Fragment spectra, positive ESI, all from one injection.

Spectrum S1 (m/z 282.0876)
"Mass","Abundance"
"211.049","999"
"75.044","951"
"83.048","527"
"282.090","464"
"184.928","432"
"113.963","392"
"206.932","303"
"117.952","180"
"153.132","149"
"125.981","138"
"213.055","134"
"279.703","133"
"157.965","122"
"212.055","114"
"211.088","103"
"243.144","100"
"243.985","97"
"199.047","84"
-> Candidate ion formulas, none certain: C15H12N3O3+ (37% of fragment height). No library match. RT 5.2 min.

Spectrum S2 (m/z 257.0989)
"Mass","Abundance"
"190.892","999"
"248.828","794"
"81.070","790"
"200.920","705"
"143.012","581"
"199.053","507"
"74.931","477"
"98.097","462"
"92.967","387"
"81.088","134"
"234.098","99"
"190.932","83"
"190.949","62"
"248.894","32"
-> No formula scored well. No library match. RT 5.3 min.

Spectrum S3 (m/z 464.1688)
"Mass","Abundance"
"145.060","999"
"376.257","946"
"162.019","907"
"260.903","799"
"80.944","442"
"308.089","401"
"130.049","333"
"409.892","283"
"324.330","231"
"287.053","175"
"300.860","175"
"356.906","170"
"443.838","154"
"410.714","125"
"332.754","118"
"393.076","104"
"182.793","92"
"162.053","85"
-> No formula scored well. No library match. RT 5.4 min.

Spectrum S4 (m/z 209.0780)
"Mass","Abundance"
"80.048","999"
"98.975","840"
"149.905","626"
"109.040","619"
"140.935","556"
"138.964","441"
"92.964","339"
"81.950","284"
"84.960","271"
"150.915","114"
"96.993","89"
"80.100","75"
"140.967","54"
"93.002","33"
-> No formula scored well. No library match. RT 5.5 min.

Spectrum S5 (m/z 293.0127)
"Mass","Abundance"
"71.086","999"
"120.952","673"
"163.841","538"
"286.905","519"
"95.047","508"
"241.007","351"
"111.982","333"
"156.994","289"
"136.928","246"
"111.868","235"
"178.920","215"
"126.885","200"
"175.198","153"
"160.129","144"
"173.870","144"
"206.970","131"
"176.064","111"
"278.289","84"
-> No formula scored well. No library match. RT 5.7 min.

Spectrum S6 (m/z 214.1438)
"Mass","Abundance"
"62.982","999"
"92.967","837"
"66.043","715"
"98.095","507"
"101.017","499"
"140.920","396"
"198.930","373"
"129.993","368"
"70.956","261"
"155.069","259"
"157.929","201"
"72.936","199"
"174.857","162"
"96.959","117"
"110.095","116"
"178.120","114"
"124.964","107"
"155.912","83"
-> Best ion formula, uncertain: C11H20NO3+. Some main peaks are unassigned, so the spectrum may be mixed. RT 5.8 min.

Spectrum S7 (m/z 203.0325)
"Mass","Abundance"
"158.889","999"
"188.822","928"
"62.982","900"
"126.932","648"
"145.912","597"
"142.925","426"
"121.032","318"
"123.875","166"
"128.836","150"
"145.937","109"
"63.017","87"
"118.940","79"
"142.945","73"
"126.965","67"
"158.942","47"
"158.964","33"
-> Likely inorganic or metal-containing ion. RT 5.8 min.

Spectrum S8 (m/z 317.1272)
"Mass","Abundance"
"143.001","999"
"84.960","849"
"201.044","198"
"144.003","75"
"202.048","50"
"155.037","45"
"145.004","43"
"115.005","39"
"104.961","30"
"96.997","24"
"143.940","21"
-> Reads as calcium adduct ion (CaC13H25O6+). RT 6.0 min.

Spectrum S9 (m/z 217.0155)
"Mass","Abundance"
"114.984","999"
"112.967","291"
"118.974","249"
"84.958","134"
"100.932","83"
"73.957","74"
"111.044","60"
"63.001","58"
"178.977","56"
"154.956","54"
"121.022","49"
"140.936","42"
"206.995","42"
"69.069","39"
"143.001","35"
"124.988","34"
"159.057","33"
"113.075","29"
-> Likely inorganic or metal-containing ion. RT 6.0 min.

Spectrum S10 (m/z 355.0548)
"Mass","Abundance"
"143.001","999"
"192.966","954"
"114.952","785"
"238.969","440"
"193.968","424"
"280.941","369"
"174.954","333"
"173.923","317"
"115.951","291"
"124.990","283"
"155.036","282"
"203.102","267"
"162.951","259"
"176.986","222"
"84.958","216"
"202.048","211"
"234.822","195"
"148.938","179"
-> Likely inorganic or metal-containing ion. RT 6.0 min.

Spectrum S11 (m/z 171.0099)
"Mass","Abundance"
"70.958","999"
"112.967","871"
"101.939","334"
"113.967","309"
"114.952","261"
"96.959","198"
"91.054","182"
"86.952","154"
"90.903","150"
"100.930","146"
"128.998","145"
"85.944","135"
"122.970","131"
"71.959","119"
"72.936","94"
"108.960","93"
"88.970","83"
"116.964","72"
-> Likely inorganic or metal-containing ion. RT 6.0 min.

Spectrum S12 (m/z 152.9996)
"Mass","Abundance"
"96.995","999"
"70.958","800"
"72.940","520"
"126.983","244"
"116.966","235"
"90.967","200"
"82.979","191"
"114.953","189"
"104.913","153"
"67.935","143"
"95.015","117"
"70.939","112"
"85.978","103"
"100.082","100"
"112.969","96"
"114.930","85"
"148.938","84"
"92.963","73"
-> Likely inorganic or metal-containing ion. RT 6.1 min.

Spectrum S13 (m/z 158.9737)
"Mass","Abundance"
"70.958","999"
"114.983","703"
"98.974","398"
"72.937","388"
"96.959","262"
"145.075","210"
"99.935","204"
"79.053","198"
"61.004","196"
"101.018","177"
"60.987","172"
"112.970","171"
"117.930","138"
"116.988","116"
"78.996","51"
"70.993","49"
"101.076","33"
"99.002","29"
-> Likely inorganic or metal-containing ion. RT 6.1 min.

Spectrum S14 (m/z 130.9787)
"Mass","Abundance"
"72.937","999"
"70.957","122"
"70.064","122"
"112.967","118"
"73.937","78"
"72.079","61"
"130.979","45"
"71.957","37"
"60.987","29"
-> Likely inorganic or metal-containing ion. RT 6.1 min.

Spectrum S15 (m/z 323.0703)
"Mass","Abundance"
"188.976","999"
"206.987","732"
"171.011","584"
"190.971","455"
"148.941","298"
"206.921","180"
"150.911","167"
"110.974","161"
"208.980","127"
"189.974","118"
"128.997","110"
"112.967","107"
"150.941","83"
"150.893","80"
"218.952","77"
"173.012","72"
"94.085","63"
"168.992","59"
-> Likely inorganic or metal-containing ion. RT 6.1 min.

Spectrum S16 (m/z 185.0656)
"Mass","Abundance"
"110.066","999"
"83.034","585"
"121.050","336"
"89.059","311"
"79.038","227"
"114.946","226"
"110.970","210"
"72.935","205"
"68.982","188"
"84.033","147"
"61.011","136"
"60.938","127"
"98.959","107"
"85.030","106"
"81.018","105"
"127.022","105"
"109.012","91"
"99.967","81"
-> Losses from the precursor: CH2O2 + H2O to 121.050. No formula scored well. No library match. RT 6.1 min.

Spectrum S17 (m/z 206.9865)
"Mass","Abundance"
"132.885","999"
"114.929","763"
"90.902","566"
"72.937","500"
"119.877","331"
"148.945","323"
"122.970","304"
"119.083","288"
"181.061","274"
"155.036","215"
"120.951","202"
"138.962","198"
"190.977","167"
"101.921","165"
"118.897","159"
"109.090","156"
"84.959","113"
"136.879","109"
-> Likely inorganic or metal-containing ion. RT 6.2 min.

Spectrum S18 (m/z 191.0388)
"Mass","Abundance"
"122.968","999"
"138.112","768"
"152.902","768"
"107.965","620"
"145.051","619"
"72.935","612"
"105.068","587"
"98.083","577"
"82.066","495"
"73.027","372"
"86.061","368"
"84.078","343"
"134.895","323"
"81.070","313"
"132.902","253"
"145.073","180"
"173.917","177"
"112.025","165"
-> No formula scored well. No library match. RT 6.6 min.

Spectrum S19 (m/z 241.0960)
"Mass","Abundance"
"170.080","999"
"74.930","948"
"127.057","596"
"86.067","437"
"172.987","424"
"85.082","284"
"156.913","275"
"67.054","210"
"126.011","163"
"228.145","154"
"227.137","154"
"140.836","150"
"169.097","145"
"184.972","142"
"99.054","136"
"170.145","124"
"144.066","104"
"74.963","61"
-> No formula scored well. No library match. RT 6.8 min.

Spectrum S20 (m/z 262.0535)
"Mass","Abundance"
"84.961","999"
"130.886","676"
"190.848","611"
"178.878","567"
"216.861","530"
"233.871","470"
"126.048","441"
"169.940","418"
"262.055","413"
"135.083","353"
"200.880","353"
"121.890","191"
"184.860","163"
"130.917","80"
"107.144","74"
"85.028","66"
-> Likely inorganic or metal-containing ion. RT 6.8 min.

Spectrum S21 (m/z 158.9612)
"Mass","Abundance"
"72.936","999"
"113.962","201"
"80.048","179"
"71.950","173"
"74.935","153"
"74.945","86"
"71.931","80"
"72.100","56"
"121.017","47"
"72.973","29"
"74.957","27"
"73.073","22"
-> Likely inorganic or metal-containing ion. RT 6.9 min.

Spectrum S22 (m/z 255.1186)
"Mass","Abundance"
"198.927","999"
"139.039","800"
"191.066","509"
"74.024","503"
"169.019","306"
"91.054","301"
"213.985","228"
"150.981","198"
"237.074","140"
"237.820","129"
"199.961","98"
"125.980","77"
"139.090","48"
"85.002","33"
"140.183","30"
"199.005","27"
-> No formula scored well. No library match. RT 7.2 min.

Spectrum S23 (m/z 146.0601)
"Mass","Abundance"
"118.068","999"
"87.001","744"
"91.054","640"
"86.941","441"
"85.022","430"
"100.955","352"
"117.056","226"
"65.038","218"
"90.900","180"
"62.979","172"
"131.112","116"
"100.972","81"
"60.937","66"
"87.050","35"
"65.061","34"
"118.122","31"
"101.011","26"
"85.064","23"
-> Composition C9H8NO+; not identified further. Some main peaks are unassigned, so the spectrum may be mixed. RT 7.5 min.

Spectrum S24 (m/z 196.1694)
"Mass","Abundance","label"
"138.127","999","C9H16N+ loss of C3H6O"
"121.100","970","C9H13+ loss of C3H9NO"
"178.158","258","C12H20N+ loss of H2O"
"97.969","217",""
"81.963","145",""
"112.968","132",""
"178.084","118",""
"179.049","100",""
"80.987","95",""
"93.069","63","C7H9+ loss of C5H13NO"
"60.936","61",""
"138.176","44",""
"150.022","31",""
"121.140","26",""
"81.980","23",""
-> Best ion formula, uncertain: C12H22NO+. This spectrum alone may not be enough to confirm it. RT 7.8 min.

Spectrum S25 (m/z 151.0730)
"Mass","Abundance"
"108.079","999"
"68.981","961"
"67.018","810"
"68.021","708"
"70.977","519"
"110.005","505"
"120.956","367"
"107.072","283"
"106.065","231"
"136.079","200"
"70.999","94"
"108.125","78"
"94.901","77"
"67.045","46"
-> No formula scored well. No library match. RT 7.8 min.

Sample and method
Organism or sample type: Homo sapiens
Instrument: 6540 Q-TOF LC/MS
Run details: time: 16 h; material: MAIT cells (CD161+ TCR Va7.2+), intracellular extract; treatment: IL-12/IL-18 cytokines
Data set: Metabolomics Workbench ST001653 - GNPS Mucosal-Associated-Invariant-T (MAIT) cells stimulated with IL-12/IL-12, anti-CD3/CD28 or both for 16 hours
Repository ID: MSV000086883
